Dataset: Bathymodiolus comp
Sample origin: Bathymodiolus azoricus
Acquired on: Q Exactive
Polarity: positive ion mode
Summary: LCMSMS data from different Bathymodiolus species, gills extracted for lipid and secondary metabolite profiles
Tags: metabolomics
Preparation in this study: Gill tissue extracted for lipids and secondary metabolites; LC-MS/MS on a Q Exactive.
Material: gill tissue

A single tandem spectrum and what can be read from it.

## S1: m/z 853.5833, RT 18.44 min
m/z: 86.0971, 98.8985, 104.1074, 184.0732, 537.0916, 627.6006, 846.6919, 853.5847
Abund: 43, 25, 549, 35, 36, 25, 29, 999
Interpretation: Tentative composition C42H86NaO15+. This ion alone may not settle the call.
